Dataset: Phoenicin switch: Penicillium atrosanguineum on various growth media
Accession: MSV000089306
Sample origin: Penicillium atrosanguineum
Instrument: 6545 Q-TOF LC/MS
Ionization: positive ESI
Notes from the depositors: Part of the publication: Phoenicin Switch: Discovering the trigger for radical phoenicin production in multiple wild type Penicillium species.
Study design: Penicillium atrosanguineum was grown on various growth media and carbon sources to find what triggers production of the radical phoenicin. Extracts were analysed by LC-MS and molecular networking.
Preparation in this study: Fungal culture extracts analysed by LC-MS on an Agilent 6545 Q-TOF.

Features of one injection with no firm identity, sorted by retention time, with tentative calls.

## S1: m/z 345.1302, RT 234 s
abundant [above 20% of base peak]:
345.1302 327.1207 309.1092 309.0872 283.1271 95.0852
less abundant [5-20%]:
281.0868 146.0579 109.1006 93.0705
Fragments: 327.1207 C17H20NaO5+, 109.1006 C8H13+, 95.0852 C7H11+, 93.0705 C7H9+. Best ion formula, uncertain: C17H22NaO6+. Confidence 0.82.

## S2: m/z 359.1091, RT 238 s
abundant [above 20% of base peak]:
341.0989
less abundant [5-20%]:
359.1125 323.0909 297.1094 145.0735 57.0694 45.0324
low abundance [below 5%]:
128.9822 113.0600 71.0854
Assigned ions: 341.0989 C17H18NaO6+, 57.0694 C4H9+. Best ion formula, uncertain: C17H20NaO7+. Confidence 0.54.

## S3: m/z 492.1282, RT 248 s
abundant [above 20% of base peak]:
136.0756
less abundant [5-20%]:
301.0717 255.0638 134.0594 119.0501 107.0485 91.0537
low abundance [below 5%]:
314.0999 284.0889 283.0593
Peaks explained: 301.0717 C16H13O6+, 136.0756 C8H10NO+, 119.0501 C8H7O+, 91.0537 C7H7+. Best ion formula, uncertain: C26H22NO9+. Confidence 0.54.

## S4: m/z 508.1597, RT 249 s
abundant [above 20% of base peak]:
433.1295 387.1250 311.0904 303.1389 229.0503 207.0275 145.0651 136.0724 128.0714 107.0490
Neutral losses: C2H5NO2 to 433.1295. Low-mass fragments fit 128.0714 C6H10NO2+.

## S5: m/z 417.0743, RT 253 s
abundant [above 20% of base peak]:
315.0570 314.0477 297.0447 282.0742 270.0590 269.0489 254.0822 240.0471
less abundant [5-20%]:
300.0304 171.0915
Tentative formulas, best first: C19H17N2O7S+, score 0.22. Low-mass fragments fit 171.0915 C11H11N2+.

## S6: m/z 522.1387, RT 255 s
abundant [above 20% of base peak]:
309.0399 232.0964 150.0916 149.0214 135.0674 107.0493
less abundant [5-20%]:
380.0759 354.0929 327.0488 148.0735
Low-mass fragments fit 150.0916 C9H12NO+.

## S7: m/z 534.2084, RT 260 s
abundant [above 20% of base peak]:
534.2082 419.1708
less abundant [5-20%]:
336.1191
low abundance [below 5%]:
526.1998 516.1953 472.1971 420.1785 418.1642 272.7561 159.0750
Fragment formulas: 419.1708 C22H27O8+, 336.1191 C18H19NNaO4+. Ion C28H33NNaO8+, likely [M+Na]+ of C28H33NO8; structure open. Confidence 0.74.

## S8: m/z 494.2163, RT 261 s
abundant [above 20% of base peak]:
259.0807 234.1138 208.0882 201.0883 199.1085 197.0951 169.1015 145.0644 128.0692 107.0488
Best ion formula, uncertain: C28H32NO7+. This scan alone may not settle the call. Confidence 0.79.
Structure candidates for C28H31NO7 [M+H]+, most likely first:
  CCOC(=O)C1=C(C)NC2=C(C(=O)CCC2)C1c1cc(C(C)(C)C)c2oc(=O)c(C(=O)OC)cc2c1, p=7%
  CCOC(=O)C1=C(C)NC2=C(C(=O)CCC2)C1c1cc(C(C)CC)c2oc(=O)c(C(=O)OC)cc2c1, p=6%
  something else, p=87%

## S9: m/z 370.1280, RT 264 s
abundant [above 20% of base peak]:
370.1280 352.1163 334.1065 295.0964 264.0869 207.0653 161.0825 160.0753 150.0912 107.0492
Fragment formulas: 207.0653 C11H11O4+, 107.0492 C7H7O+. Ion C20H20NO6+, likely [M+H]+ of C20H19NO6; structure open. Confidence 0.89.

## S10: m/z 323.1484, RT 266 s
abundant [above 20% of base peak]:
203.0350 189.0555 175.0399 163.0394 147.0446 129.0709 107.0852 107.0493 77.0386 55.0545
Fragments: 175.0399 C10H7O3+, 107.0493 C7H7O+, 55.0545 C4H7+. Ion C17H23O6+, likely [M+H]+ of C17H22O6; structure open. Confidence 0.82.

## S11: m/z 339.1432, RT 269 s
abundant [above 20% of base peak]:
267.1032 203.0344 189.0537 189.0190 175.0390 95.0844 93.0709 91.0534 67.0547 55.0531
Best ion formula, uncertain: C17H23O7+. Confidence 0.56.

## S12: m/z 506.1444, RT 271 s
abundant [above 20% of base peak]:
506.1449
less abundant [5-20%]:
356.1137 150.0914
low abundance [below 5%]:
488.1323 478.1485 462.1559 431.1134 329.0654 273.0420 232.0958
Tentative formulas, best first: C27H24NO9+, score 0.73; C22H29NNaO9S+, score 0.26. Assuming C27H24NO9+: fragments: 488.1323 C27H22NO8+, 431.1134 C25H19O7+, 356.1137 C19H18NO6+, 150.0914 C9H12NO+. Neutral losses: C2H5NO2 to 431.1134.

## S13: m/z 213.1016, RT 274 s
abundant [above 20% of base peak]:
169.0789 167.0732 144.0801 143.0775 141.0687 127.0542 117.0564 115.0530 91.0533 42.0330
Fragments: 144.0801 C10H10N+, 141.0687 C11H9+. Ion C13H13N2O+, likely [M+H]+ of C13H12N2O; structure open. Confidence 0.78.

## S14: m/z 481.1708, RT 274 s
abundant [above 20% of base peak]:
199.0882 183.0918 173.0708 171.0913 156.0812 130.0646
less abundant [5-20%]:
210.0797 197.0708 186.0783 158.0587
Probably not a sample metabolite as such: calcium adduct ion, CaC14H36N3O10Cl+. Confidence 0.55.

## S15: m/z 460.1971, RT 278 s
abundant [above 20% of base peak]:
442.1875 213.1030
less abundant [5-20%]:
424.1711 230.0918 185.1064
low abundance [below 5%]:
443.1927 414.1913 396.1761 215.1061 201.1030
Ion C25H26N5O4+, likely [M+H]+ of C25H25N5O4; structure open. Likely class: Diazanaphthalenes. Confidence 0.86.
Structure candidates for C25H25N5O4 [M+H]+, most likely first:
  CC1NC(=O)C(CC2(O)c3ccccc3N3C(=O)C(C)(C)NC32)n2c1nc1ccccc1c2=O, p=38%
  CCC1NC2N(C1=O)c1ccccc1C2(O)CC1C(=O)NC(C)c2nc3ccccc3c(=O)n21 (in silico), p=13%
  something else, p=49%

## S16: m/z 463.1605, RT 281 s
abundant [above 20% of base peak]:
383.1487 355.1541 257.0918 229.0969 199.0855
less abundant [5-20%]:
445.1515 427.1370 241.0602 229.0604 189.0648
Main product ions: 257.0918 C14H13N2O3+, 229.0969 C13H13N2O2+, 199.0855 C12H11N2O+. Ion C24H23N4O6+, likely [M+H]+ of C24H22N4O6; structure open. Confidence 0.86.
Structure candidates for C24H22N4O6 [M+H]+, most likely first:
  CC(=O)c1nc2ccccc2c(=O)n1C(CC1(O)c2ccccc2N2C(=O)C(C)NC21)C(=O)O (in silico), p=11%
  CC1NC2N(C1=O)c1ccccc1C21CC(n2c(C(O)CO)nc3ccccc3c2=O)C(=O)O1 (in silico), p=6%
  something else, p=83%

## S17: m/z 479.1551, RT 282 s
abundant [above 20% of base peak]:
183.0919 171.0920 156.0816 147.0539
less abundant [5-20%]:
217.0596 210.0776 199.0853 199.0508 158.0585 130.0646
Fragments: 183.0919 C12H11N2+, 156.0816 C11H10N+. Best ion formula, uncertain: C24H23N4O7+. Confidence 0.61.

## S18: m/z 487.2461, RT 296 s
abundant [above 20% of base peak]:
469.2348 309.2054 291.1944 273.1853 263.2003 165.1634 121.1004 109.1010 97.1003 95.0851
Tentative formulas, best first: C31H35O5+, score 0.65; C23H39N2O7S+, score 0.15. Assuming C31H35O5+: fragments: 291.1944 C18H27O3+, 273.1853 C18H25O2+, 109.1010 C8H13+, 95.0851 C7H11+. Neutral losses: H2O to 469.2348.

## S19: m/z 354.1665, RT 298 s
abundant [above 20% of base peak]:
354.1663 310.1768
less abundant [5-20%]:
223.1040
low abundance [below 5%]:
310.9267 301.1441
Best ion formula, uncertain: C19H25NNaO4+. Confidence 0.89.

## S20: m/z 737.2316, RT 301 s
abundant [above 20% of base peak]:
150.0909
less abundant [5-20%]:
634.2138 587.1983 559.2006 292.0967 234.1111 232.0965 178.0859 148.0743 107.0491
Tentative formulas, best first: C40H37N2O12+, score 0.11.

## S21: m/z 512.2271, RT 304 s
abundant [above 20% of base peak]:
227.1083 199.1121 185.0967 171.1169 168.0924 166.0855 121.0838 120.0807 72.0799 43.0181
Composition C28H34NO8+; not identified further. This scan alone may not settle the call. Confidence 0.97.

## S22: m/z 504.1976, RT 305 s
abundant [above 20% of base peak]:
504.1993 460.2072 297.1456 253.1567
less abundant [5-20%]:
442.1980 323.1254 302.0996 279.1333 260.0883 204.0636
Ion C27H31NNaO7+, likely [M+Na]+ of C27H31NO7; structure open. Likely class: Carboxylic acids and derivatives. Confidence 0.82.

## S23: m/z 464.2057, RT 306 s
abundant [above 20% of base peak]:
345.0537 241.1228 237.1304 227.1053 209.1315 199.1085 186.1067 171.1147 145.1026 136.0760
Composition C27H30NO6+; not identified further. This scan alone may not settle the call.

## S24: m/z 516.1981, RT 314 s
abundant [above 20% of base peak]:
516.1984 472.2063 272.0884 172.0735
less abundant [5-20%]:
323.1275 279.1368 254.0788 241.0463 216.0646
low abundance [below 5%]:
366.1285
Fragments: 472.2063 C27H31NNaO5+, 323.1275 C20H19O4+, 272.0884 C13H15NNaO4+, 254.0788 C13H13NNaO3+, 216.0646 C12H10NO3+, 172.0735 C9H11NNaO+. Ion C28H31NNaO7+, likely [M+Na]+ of C28H31NO7; structure open. Confidence 0.74.

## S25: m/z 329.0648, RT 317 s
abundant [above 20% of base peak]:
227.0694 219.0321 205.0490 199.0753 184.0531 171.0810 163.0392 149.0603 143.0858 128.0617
Best ion formula, uncertain: C17H13O7+. Confidence 0.63.

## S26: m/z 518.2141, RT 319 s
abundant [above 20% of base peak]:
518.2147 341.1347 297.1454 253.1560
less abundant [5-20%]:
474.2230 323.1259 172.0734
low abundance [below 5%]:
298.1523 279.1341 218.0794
Fragment formulas: 474.2230 C27H33NNaO5+, 341.1347 C18H22NaO5+, 297.1454 C17H22NaO3+, 253.1560 C16H22NaO+. Best ion formula, uncertain: C28H33NNaO7+. Confidence 0.62.

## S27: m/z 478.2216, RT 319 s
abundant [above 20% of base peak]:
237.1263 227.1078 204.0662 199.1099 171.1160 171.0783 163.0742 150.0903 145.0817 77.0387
Best ion formula, uncertain: C28H32NO6+. This scan alone may not settle the call. Confidence 0.81.

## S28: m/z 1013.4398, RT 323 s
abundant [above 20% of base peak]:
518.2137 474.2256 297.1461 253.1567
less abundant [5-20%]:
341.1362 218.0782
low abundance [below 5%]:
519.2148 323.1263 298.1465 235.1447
Fragment formulas: 253.1567 C16H22NaO+, 218.0782 C10H13NNaO3+. Best ion formula, uncertain: C56H66N2NaO14+. Confidence 0.77.

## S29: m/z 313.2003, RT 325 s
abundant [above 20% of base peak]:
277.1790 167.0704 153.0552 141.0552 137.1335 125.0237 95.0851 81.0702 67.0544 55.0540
Fragments: 141.0552 C7H9O3+, 125.0237 C6H5O3+, 95.0851 C7H11+, 81.0702 C6H9+. Ion C17H29O5+, likely [M+H]+ of C17H28O5; structure open. Confidence 0.83.

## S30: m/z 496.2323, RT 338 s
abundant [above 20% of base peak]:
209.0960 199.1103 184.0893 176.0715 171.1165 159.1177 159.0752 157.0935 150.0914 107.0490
Fragment formulas: 171.1165 C13H15+, 150.0914 C9H12NO+. Best ion formula, uncertain: C28H34NO7+. Confidence 0.68.

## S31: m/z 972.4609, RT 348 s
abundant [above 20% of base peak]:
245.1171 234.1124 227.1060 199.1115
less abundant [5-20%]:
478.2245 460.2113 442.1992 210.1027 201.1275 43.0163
No confident match or formula.

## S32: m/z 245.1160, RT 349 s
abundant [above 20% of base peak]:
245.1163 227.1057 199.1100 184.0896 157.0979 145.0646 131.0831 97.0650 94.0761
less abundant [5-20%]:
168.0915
Composition C15H17O3+; not identified further. This scan alone may not settle the call.

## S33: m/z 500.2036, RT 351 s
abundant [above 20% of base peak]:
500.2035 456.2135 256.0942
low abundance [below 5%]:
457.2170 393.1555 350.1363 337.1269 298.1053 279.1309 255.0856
Best ion formula, uncertain: C28H31NNaO6+. Another ion of the same compound would help confirm this. Confidence 0.69.

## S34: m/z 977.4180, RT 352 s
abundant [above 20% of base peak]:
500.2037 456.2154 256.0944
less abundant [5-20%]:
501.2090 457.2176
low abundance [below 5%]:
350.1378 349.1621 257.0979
Best ion formula, uncertain: C56H62N2NaO12+. Confidence 0.64.
